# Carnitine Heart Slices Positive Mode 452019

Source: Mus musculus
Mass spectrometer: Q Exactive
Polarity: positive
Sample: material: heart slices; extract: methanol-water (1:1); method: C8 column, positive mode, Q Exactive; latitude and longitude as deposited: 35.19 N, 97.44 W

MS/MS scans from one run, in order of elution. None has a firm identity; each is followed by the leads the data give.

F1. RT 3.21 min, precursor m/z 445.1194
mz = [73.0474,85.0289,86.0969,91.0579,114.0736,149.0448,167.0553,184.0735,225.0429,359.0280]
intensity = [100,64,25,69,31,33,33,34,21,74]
Fragments with one fitting formula: 86.0969 C5H12N+, 85.0289 C4H5O2+. No formula scored well. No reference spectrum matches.

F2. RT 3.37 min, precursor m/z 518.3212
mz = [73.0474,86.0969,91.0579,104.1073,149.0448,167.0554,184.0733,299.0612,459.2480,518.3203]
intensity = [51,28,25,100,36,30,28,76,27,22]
Losses from the precursor: C3H9N to 459.2480. Fragments with one fitting formula: 104.1073 C5H14NO+, 86.0969 C5H12N+. Often a marker: 104.1073 (choline); isomers are possible. No formula scored well. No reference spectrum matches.

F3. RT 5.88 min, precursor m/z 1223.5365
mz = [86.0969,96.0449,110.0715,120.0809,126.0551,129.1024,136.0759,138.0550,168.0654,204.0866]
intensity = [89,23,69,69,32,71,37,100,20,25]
Fragments with one fitting formula: 120.0809 C8H10N+, 110.0715 C5H8N3+, 96.0449 C5H6NO+, 86.0969 C5H12N+. Often a marker: 120.0809 (phenylalanine immonium), 110.0715 (histidine immonium); isomers are possible. No formula scored well. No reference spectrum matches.

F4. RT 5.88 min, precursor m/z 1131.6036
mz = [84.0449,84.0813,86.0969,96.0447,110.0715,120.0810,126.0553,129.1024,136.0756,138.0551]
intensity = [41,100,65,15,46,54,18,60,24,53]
Fragments with one fitting formula: 120.0810 C8H10N+, 110.0715 C5H8N3+, 96.0447 C5H6NO+, 86.0969 C5H12N+, 84.0813 C5H10N+, 84.0449 C4H6NO+. Often a marker: 120.0810 (phenylalanine immonium), 110.0715 (histidine immonium), 84.0813 (lysine or pipecolate immonium); isomers are possible. No formula scored well. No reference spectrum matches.

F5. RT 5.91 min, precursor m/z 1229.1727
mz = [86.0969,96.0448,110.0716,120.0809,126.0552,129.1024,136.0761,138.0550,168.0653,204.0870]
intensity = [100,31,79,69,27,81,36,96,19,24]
Fragments with one fitting formula: 136.0761 C8H10NO+, 120.0809 C8H10N+, 110.0716 C5H8N3+, 96.0448 C5H6NO+, 86.0969 C5H12N+. Often a marker: 136.0761 (tyrosine immonium), 120.0809 (phenylalanine immonium), 110.0716 (histidine immonium); isomers are possible. No formula scored well. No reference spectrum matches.

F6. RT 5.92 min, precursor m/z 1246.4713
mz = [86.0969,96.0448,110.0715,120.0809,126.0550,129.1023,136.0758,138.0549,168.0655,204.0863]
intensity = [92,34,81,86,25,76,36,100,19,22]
Fragments with one fitting formula: 120.0809 C8H10N+, 110.0715 C5H8N3+, 96.0448 C5H6NO+, 86.0969 C5H12N+. Often a marker: 120.0809 (phenylalanine immonium), 110.0715 (histidine immonium); isomers are possible. No formula scored well. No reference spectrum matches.

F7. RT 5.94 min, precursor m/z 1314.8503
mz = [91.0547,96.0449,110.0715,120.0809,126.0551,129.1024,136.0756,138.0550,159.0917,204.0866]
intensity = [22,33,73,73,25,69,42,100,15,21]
Fragments with one fitting formula: 159.0917 C10H11N2+, 120.0809 C8H10N+, 110.0715 C5H8N3+, 96.0449 C5H6NO+, 91.0547 C7H7+. Often a marker: 120.0809 (phenylalanine immonium), 110.0715 (histidine immonium), 91.0547 (benzyl or tropylium); isomers are possible. No formula scored well. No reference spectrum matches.

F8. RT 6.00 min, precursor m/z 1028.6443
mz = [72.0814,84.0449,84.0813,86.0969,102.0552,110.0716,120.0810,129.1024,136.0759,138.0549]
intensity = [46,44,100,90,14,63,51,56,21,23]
Fragments with one fitting formula: 120.0810 C8H10N+, 110.0716 C5H8N3+, 102.0552 C4H8NO2+, 86.0969 C5H12N+, 84.0813 C5H10N+, 84.0449 C4H6NO+, 72.0814 C4H10N+. Often a marker: 120.0810 (phenylalanine immonium), 110.0716 (histidine immonium), 86.0969 (leucine or isoleucine immonium); isomers are possible. No formula scored well. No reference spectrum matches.

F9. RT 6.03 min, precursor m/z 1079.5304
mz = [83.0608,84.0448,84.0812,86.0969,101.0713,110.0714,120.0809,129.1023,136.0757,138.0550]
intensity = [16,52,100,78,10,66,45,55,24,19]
Fragments with one fitting formula: 120.0809 C8H10N+, 110.0714 C5H8N3+, 101.0713 C4H9N2O+, 86.0969 C5H12N+, 84.0812 C5H10N+, 84.0448 C4H6NO+, 83.0608 C4H7N2+. Often a marker: 120.0809 (phenylalanine immonium), 110.0714 (histidine immonium), 86.0969 (leucine or isoleucine immonium); isomers are possible. No formula scored well. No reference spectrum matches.

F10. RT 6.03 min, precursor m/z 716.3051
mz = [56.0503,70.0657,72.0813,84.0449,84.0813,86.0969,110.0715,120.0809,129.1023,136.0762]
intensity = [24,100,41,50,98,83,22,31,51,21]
Fragments with one fitting formula: 136.0762 C8H10NO+, 120.0809 C8H10N+, 110.0715 C5H8N3+, 86.0969 C5H12N+, 84.0813 C5H10N+, 84.0449 C4H6NO+, 72.0813 C4H10N+, 70.0657 C4H8N+, 56.0503 C3H6N+. Often a marker: 136.0762 (tyrosine immonium), 120.0809 (phenylalanine immonium), 110.0715 (histidine immonium); isomers are possible. Ranked ion formulas (unconfirmed): C28H50N3O18+ (score 0.11, explains 92%). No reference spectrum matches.

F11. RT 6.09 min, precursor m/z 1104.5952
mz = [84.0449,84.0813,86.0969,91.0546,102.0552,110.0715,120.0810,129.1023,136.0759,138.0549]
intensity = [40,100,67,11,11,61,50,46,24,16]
Fragments with one fitting formula: 120.0810 C8H10N+, 110.0715 C5H8N3+, 102.0552 C4H8NO2+, 91.0546 C7H7+, 86.0969 C5H12N+, 84.0813 C5H10N+, 84.0449 C4H6NO+. Often a marker: 120.0810 (phenylalanine immonium), 110.0715 (histidine immonium), 86.0969 (leucine or isoleucine immonium); isomers are possible. No formula scored well. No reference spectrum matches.

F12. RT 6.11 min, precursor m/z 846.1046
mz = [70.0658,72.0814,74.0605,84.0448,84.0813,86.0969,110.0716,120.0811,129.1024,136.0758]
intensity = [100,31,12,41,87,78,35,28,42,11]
Fragments with one fitting formula: 120.0811 C8H10N+, 110.0716 C5H8N3+, 86.0969 C5H12N+, 84.0813 C5H10N+, 84.0448 C4H6NO+, 74.0605 C3H8NO+, 72.0814 C4H10N+, 70.0658 C4H8N+. Often a marker: 120.0811 (phenylalanine immonium), 110.0716 (histidine immonium), 86.0969 (leucine or isoleucine immonium); isomers are possible. No formula scored well. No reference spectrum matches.

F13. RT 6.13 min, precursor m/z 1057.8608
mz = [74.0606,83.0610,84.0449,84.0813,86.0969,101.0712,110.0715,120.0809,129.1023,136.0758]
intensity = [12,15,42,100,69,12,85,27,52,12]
Fragments with one fitting formula: 120.0809 C8H10N+, 110.0715 C5H8N3+, 101.0712 C4H9N2O+, 86.0969 C5H12N+, 84.0813 C5H10N+, 84.0449 C4H6NO+, 83.0610 C4H7N2+, 74.0606 C3H8NO+. Often a marker: 120.0809 (phenylalanine immonium), 110.0715 (histidine immonium), 86.0969 (leucine or isoleucine immonium); isomers are possible. No formula scored well. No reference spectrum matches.

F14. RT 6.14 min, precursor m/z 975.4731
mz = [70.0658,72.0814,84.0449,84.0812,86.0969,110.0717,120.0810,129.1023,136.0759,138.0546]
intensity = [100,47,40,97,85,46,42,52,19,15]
Fragments with one fitting formula: 120.0810 C8H10N+, 110.0717 C5H8N3+, 86.0969 C5H12N+, 84.0812 C5H10N+, 84.0449 C4H6NO+, 72.0814 C4H10N+, 70.0658 C4H8N+. Often a marker: 120.0810 (phenylalanine immonium), 110.0717 (histidine immonium), 86.0969 (leucine or isoleucine immonium); isomers are possible. No formula scored well. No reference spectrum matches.

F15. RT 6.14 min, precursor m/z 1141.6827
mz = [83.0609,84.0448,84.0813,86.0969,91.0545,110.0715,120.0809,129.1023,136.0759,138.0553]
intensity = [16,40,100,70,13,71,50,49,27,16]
Fragments with one fitting formula: 138.0553 C7H8NO2+, 120.0809 C8H10N+, 110.0715 C5H8N3+, 91.0545 C7H7+, 86.0969 C5H12N+, 84.0813 C5H10N+, 84.0448 C4H6NO+, 83.0609 C4H7N2+. Often a marker: 120.0809 (phenylalanine immonium), 110.0715 (histidine immonium), 86.0969 (leucine or isoleucine immonium); isomers are possible. No formula scored well. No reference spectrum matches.

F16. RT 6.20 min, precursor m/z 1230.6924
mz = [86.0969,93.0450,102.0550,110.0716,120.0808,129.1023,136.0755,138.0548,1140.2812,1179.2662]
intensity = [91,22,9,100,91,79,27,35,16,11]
Fragments with one fitting formula: 120.0808 C8H10N+, 110.0716 C5H8N3+, 102.0550 C4H8NO2+, 93.0450 C5H5N2+, 86.0969 C5H12N+. Often a marker: 120.0808 (phenylalanine immonium), 110.0716 (histidine immonium), 86.0969 (leucine or isoleucine immonium); isomers are possible. No formula scored well. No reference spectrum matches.
